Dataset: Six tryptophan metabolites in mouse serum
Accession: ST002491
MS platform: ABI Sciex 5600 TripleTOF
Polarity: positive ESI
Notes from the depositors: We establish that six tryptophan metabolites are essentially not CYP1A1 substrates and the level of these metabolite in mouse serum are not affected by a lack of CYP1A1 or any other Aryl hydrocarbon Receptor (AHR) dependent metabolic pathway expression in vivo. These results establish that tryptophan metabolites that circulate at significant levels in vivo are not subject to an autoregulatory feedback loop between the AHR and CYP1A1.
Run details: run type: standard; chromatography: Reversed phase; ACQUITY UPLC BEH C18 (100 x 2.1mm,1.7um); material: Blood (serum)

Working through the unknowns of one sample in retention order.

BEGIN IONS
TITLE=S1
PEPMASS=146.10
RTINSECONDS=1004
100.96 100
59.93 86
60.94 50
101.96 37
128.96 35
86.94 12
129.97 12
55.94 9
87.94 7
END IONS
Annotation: Likely inorganic or metal-containing ion. This scan alone may not settle the call.

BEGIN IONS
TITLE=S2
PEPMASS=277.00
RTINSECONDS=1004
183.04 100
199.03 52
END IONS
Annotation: Likely inorganic or metal-containing ion. This scan alone may not settle the call.

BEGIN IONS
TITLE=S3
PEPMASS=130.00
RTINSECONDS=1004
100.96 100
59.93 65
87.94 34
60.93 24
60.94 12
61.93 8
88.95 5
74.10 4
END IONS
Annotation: Likely inorganic or metal-containing ion. This scan alone may not settle the call.

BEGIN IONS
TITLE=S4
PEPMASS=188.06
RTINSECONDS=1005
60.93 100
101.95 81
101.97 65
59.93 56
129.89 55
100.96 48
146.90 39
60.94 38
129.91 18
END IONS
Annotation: Likely inorganic or metal-containing ion. This scan alone may not settle the call.

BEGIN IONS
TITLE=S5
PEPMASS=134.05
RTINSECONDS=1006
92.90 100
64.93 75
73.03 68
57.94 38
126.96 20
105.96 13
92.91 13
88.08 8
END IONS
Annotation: Likely inorganic or metal-containing ion. This scan alone may not settle the call.

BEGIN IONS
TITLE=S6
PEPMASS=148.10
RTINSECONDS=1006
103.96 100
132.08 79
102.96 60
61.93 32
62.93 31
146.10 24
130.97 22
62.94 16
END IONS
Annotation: Likely inorganic or metal-containing ion. This scan alone may not settle the call.

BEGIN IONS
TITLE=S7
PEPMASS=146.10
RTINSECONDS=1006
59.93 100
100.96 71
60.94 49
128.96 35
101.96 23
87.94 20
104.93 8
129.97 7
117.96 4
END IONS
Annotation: Likely inorganic or metal-containing ion. This scan alone may not settle the call.

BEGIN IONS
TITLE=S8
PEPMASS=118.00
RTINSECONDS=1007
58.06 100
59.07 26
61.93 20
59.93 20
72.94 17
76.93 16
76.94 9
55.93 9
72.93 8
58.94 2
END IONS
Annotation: Likely inorganic or metal-containing ion. This scan alone may not settle the call.
